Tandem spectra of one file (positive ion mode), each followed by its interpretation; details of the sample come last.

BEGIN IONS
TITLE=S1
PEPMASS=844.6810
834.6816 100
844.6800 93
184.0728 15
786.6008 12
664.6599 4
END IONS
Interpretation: Ion formula probably C48H95NO8P+. This scan alone may not settle the call. Eluted at 502 s.

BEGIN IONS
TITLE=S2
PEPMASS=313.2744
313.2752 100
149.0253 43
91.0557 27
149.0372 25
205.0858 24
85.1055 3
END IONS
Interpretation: Ion formula probably C19H37O3+. Possibly formed in the source. Eluted at 505 s.

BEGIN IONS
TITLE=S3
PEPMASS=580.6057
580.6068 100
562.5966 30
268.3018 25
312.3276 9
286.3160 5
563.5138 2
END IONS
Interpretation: Ion formula probably C38H78NO2+. This scan alone may not settle the call. Eluted at 510 s.

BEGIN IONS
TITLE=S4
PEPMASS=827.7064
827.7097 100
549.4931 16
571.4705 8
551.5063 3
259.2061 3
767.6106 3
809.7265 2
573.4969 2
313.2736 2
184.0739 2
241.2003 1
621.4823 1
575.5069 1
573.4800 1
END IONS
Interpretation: Ion formula probably C48H95N2O8+. This scan alone may not settle the call. Eluted at 542 s.

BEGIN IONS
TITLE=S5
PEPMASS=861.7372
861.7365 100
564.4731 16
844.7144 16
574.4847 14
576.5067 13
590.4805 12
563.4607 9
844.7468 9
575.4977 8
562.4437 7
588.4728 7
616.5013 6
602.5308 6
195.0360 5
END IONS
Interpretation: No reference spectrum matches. No confident formula. Neutral losses: NH3 to 844.7144. Eluted at 542 s.

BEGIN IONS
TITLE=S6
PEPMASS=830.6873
830.6985 100 precursor
519.4407 56 C33H59O4+
521.4536 13
601.5291 11
547.4709 8 C35H63O4+
184.0739 7 C9H12O4+•
573.4764 7
813.6880 6 C51H91NO6+•
613.4803 6
599.5067 6 C39H67O4+
813.6553 5
771.4803 4
471.0700 3
647.5054 3
END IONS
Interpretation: Ion formula probably C51H92NO7+. Confidence 0.74. Eluted at 546 s.

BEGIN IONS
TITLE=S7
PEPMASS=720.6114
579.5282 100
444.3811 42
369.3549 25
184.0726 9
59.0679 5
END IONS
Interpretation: The ion is C42H83NNaO6+. This ion alone may not settle the call. Eluted at 554 s.

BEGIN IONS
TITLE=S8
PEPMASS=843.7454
549.4880 100 C35H65O4+
523.4716 81 C33H63O4+
577.5184 79 C37H69O4+
551.5032 44 C35H67O4+
265.2560 7
239.2386 6 C16H31O+
521.4537 5
313.2734 5 C19H37O3+
601.5054 5
211.2075 5
605.5483 4
573.5001 4
587.5909 4
587.5012 4
END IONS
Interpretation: Ion formula probably C54H99O6+. Eluted at 619 s.

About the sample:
Source: Homo sapiens
Study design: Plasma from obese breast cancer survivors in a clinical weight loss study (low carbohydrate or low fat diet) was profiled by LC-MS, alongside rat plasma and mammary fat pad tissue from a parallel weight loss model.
Sample: method: QTOF positive mode; material: plasma
Study: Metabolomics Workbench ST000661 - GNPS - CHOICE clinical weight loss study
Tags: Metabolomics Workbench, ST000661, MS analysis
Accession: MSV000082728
